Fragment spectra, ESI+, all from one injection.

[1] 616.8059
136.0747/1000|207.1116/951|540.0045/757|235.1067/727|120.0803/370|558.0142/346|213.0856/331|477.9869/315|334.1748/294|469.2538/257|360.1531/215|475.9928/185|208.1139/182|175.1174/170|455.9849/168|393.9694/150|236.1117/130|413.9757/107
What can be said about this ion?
Unassigned. tR 4.2 min.

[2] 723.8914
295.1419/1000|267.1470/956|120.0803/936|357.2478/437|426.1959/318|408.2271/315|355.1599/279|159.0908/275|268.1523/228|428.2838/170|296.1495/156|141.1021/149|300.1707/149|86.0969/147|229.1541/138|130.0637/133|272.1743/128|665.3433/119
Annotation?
Small ions: 159.0908 C10H11N2+, 141.1021 C7H13N2O+, 130.0637 C9H8N+. Possible markers: 159.0908 (tryptophan immonium). tR 4.2 min.

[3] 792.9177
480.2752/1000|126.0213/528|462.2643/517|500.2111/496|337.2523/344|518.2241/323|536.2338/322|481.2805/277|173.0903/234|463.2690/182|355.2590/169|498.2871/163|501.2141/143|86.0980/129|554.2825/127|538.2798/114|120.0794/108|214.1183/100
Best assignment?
Small ions: 173.0903 C7H13N2O3+. tR 4.0 min.

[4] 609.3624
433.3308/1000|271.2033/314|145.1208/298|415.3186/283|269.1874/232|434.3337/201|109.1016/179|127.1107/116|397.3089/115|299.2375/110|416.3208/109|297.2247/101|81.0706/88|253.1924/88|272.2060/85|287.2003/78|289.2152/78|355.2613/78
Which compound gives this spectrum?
Ion C33H53O10+, likely [M+H]+ of C33H52O10; structure open. tR 5.3 min.
Annotated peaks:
- 433.3308 = C27H45O4+
- 415.3186 = C27H43O3+
- 397.3089 = C27H41O2+
- 355.2613 = C24H35O2+
- 289.2152 = C19H29O2+
- 287.2003 = C19H27O2+
- 271.2033 = C19H27O+
- 269.1874 = C19H25O+
- 145.1208 = C8H17O2+
- 127.1107 = C8H15O+
- 109.1016 = C8H13+

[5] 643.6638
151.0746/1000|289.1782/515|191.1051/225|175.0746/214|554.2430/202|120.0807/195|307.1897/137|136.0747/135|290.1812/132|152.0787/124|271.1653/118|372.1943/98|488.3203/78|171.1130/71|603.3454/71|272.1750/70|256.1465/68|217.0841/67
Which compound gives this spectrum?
No annotation. tR 4.4 min.

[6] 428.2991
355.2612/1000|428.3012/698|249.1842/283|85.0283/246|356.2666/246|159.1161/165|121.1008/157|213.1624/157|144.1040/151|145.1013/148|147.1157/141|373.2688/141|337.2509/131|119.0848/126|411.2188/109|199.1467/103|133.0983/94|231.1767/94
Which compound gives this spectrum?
Small ions: 159.1161 C12H15+, 121.1008 C9H13+, 119.0848 C9H11+, 85.0283 C4H5O2+. tR 5.0 min.

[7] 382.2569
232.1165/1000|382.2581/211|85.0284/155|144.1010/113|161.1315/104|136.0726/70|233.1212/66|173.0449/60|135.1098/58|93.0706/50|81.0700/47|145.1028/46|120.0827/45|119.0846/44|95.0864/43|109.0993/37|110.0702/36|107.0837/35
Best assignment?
Ion C21H36NO5+, likely [M+H]+ of C21H35NO5; structure open. tR 5.0 min.
Annotated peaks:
- 382.2581 = precursor
- 232.1165 = C10H18NO5+
- 161.1315 = C12H17+
- 144.1010 = C7H14NO2+
- 119.0846 = C9H11+
- 85.0284 = C4H5O2+
- 81.0700 = C6H9+

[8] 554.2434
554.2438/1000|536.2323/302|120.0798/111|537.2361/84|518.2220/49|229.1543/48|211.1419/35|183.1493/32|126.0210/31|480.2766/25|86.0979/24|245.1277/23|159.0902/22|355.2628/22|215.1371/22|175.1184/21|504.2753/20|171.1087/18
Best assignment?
Precursor loses H2O to 536.2323, 2 H2O to 518.2220. Small ions: 159.0902 C10H11N2+. tR 4.0 min.

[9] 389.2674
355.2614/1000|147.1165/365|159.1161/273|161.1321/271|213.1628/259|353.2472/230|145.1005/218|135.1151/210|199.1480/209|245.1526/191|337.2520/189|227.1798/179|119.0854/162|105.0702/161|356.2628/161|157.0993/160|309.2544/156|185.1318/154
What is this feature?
Composition C24H37O4+; not identified further. Likely class: Steroids and steroid derivatives. tR 4.6 min.
Annotated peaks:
- 353.2472 = C24H33O2+ (loss of 2 H2O)
- 245.1526 = C16H21O2+
- 213.1628 = C16H21+
- 199.1480 = C15H19+
- 185.1318 = C14H17+
- 161.1321 = C12H17+
- 159.1161 = C12H15+
- 145.1005 = C11H13+
- 135.1151 = C10H15+
- 119.0854 = C9H11+
- 105.0702 = C8H9+

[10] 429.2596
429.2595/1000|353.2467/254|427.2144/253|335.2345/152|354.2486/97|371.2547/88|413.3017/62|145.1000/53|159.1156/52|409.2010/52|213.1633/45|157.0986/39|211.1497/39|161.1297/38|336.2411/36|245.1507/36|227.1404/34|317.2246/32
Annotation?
Tentatively 7-Ketodeoxycholic acid, CC(CCC(=O)O)C1CCC2C3C(=O)CC4CC(O)CCC4(C)C3CC(O)C12C (C24H38O5, [M+Na]+). tR 4.9 min.
Possible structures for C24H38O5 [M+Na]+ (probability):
- 0.53 7-Ketodeoxycholic acid, CC(CCC(=O)O)C1CCC2C3C(=O)CC4CC(O)CCC4(C)C3CC(O)C12C
- 0.07 CC(CCC(=O)O)C1CCC2C3C(=O)C(O)C4CC(O)CCC4(C)C3CCC12C
- 0.06 CC(CCC(=O)O)C1CCC2C3C(=O)CC4CC(O)CCC4(C)C3C(O)CC12C
- 0.34 something else
Annotated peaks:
- 429.2595 = precursor
- 353.2467 = C24H33O2+ (loss of H5NaO3)
- 336.2411 = C22H33NaO+•
- 245.1507 = C14H22NaO2+
- 227.1404 = C14H20NaO+
- 213.1633 = C16H21+
- 159.1156 = C12H15+
- 145.1000 = C11H13+

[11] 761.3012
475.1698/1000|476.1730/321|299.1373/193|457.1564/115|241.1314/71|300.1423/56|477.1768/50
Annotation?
Tentatively C=CC1=C(C)C(=Cc2[nH]c(Cc3[nH]c(C=C4NC(=O)C(C)=C4C=C)c(C)c3CCC(=O)O)c(CCC(=O)OC3C(O)OC(C(=O)O)C(O)C3O)c2C)NC1=O or a related isomer (C39H44N4O12, [M+H]+). tR 5.7 min.
Possible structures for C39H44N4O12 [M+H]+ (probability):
- 0.22 Bilirubin glucuronide, C=CC1=C(C)C(=Cc2[nH]c(Cc3[nH]c(C=C4NC(=O)C(C)=C4C=C)c(C)c3CCC(=O)O)c(CCC(=O)OC3OC(C(=O)O)C(O)C(O)C3O)c2C)NC1=O
- 0.13 mono(glucosyluronic acid)bilirubin, C=CC1=C(C)C(=Cc2[nH]c(Cc3[nH]c(C=C4NC(=O)C(C)=C4C=C)c(C)c3CCC(=O)OC3OC(C(=O)O)C(O)C(O)C3O)c(CCC(=O)O)c2C)NC1=O
- 0.12 C=CC1=C(C)C(=Cc2[nH]c(Cc3[nH]c(C=C4NC(=O)C(C)=C4C=C)c(C)c3CCC(=O)O)c(CCC(=O)OC3C(O)OC(C(=O)O)C(O)C3O)c2C)NC1=O
- 0.04 C=CC1=C(C)C(=Cc2[nH]c(Cc3[nH]c(C=C4NC(=O)C(C)=C4C=C)c(C)c3CCC(=O)OC3C(O)C(O)OC(C(=O)O)C3O)c(CCC(=O)O)c2C)NC1=O
- 0.03 C=CC1=C(C)C(=Cc2[nH]c(Cc3[nH]c(C=C4NC(=O)C(C)=C4C=C)c(C)c3CCC(=O)O)c(CCC(=O)OC3C(O)C(O)OC(C(=O)O)C3O)c2C)NC1=O
- 0.46 something else
Annotated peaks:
- 475.1698 = C23H27N2O9+
- 299.1373 = C17H19N2O3+
- 241.1314 = C15H17N2O+

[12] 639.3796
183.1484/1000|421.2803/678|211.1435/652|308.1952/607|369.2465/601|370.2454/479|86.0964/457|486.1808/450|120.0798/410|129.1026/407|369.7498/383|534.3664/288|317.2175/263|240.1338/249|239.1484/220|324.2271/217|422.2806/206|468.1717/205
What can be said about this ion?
Small ions: 86.0964 C5H12N+. Possible markers: 86.0964 (leucine or isoleucine immonium). tR 4.2 min.

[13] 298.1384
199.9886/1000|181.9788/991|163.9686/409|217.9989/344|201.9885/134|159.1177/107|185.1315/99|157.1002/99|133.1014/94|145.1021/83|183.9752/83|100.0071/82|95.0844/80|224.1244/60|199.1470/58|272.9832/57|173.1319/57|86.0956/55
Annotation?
Small ions: 157.1002 C12H13+, 95.0844 C7H11+, 86.0956 C5H12N+. tR 4.0 min.

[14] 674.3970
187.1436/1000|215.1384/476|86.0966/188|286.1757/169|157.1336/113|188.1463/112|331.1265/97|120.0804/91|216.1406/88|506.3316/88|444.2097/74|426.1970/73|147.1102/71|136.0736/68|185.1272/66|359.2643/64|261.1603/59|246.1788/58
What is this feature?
Small ions: 86.0966 C5H12N+. Possible markers: 86.0966 (leucine or isoleucine immonium). tR 4.1 min.

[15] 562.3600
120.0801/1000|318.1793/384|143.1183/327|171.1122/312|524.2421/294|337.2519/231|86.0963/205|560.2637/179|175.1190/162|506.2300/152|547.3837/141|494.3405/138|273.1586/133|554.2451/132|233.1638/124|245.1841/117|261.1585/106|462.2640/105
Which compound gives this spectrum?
Ion C29H48N5O6+, likely [M+H]+ of C29H47N5O6; structure open. This scan alone may not settle the call. tR 4.4 min.
Annotated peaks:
- 337.2519 = C24H33O+
- 318.1793 = C17H24N3O3+
- 273.1586 = C16H21N2O2+
- 261.1585 = C15H21N2O2+
- 245.1841 = C12H25N2O3+
- 233.1638 = C14H21N2O+
- 171.1122 = C8H15N2O2+
- 86.0963 = C5H12N+

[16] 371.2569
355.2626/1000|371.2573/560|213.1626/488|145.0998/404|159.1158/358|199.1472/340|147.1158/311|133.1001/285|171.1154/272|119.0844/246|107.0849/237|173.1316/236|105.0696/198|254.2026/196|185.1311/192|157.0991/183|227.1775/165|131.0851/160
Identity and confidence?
Composition C24H35O3+; not identified further. Likely class: Steroids and steroid derivatives. tR 4.6 min.
Annotated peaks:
- 371.2573 = precursor
- 254.2026 = C19H26+•
- 227.1775 = C17H23+
- 213.1626 = C16H21+
- 199.1472 = C15H19+
- 185.1311 = C14H17+
- 173.1316 = C13H17+
- 171.1154 = C13H15+
- 159.1158 = C12H15+
- 145.0998 = C11H13+
- 133.1001 = C10H13+
- 131.0851 = C10H11+
- 119.0844 = C9H11+
- 107.0849 = C8H11+
- 105.0696 = C8H9+

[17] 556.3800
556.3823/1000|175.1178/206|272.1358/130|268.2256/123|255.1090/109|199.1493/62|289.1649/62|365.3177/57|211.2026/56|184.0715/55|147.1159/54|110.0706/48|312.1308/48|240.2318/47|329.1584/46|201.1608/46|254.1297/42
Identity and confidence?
Small ions: 110.0706 C5H8N3+. Possible markers: 110.0706 (histidine immonium). tR 5.5 min.

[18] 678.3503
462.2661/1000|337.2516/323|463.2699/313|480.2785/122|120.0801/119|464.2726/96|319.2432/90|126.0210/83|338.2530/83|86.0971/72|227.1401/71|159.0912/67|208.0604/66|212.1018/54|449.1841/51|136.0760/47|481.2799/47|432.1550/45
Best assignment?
Tentatively CC(CCC(=O)NCCS(=O)(=O)O)C1CCC2C3C(O)CC4CC(OC5OC(CO)C(O)C(O)C5O)CCC4(C)C3CC(O)C12C or a related isomer (C32H55NO12S, [M+H]+). Likely class: Steroids and steroid derivatives. tR 4.2 min.
Possible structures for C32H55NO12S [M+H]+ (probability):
- 0.43 CC(CCC(=O)NCCS(=O)(=O)O)C1CCC2C3C(O)CC4CC(OC5OC(CO)C(O)C(O)C5O)CCC4(C)C3CC(O)C12C
- 0.57 something else
Annotated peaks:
- 480.2785 = C22H42NO10+
- 462.2661 = C22H40NO9+
- 337.2516 = C24H33O+
- 319.2432 = C21H35S+
- 208.0604 = C10H10NO4+
- 126.0210 = C2H8NO3S+

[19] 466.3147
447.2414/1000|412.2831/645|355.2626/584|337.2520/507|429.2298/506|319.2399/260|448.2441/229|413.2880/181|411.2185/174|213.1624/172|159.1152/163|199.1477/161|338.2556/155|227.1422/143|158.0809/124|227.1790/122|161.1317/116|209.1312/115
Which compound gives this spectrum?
Composition C26H44NO6+; not identified further. Likely class: Steroids and steroid derivatives. tR 4.8 min.
Annotated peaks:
- 412.2831 = C26H38NO3+ (loss of 3 H2O)
- 355.2626 = C24H35O2+
- 337.2520 = C24H33O+
- 319.2399 = C24H31+
- 227.1790 = C17H23+
- 227.1422 = C16H19O+
- 213.1624 = C16H21+
- 209.1312 = C16H17+
- 199.1477 = C15H19+
- 161.1317 = C12H17+
- 159.1152 = C12H15+
- 158.0809 = C7H12NO3+

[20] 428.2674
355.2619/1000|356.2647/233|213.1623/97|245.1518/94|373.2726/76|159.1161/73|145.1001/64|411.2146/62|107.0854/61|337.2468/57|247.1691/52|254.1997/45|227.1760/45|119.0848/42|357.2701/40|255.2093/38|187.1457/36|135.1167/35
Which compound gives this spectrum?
Small ions: 159.1161 C12H15+, 145.1001 C11H13+, 107.0854 C8H11+. tR 5.3 min.

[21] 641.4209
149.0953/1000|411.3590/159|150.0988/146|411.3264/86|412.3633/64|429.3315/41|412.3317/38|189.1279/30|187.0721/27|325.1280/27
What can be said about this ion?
Small ions: 149.0953 C10H13O+. tR 5.7 min.

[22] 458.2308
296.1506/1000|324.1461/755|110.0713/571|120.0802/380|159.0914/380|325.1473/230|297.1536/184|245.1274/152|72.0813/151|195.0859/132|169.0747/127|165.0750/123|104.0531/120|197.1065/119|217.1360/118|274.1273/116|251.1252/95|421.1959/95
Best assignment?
Small ions: 159.0914 C10H11N2+. Possible markers: 159.0914 (tryptophan immonium). Ranked ion formulas (unconfirmed): C21H36N3O6S+ (92% of fragment height). tR 4.4 min.

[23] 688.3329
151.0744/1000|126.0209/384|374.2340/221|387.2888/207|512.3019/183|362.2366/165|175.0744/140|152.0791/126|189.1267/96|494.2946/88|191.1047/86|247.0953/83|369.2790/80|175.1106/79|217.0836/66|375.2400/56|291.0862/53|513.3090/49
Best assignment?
Tentative composition C33H54NO12S+. tR 5.3 min.
Possible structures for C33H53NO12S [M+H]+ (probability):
- 0.11 Cc1c(OC2OC(C(=O)O)C(O)C(O)C2O)cc2c(c1C)OC(C)(CCCC(C)CCCC(C)CCC(=O)NCCS(=O)(=O)O)CC2 (in silico)
- 0.89 something else
Annotated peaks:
- 512.3019 = C27H46NO6S+
- 494.2946 = C23H44NO10+
- 374.2340 = C19H36NO4S+
- 369.2790 = C22H41O2S+
- 291.0862 = C15H15O6+
- 247.0953 = C14H15O4+
- 191.1047 = C12H15O2+
- 189.1267 = C13H17O+
- 175.0744 = C11H11O2+
- 151.0744 = C9H11O2+
- 126.0209 = C2H8NO3S+

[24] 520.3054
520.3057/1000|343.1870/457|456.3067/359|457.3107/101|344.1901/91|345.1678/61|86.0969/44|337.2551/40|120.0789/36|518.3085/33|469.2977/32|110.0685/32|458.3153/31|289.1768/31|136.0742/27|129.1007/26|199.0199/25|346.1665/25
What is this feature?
Ion C27H47NNaO5S+, likely [M+Na]+ of C27H47NO5S; structure open. Another ion of the same compound would help confirm this. tR 4.6 min.
Annotated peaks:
- 520.3057 = precursor
- 469.2977 = C26H45O5S+ (loss of CH2NNa)
- 456.3067 = C26H43NNaO4+ (loss of CH4OS)
- 346.1665 = C16H28NO5S+
- 345.1678 = C15H30NaO5S+
- 343.1870 = C19H28NaO4+
- 337.2551 = C21H37OS+
- 289.1768 = C16H26NaO3+
- 199.0199 = C12H7OS+
- 136.0742 = C8H10NO+
- 86.0969 = C5H12N+

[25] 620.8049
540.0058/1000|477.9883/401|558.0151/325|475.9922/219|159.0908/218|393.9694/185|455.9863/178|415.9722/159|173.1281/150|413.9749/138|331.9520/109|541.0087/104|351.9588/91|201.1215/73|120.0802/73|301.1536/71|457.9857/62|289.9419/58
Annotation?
Likely inorganic or metal-containing ion. tR 4.3 min.

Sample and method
Species: Mus musculus
Acquired on: impact
Sample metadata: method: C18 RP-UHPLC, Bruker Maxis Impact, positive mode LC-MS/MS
Keywords: GNPS, Metabolomics, mus musculus
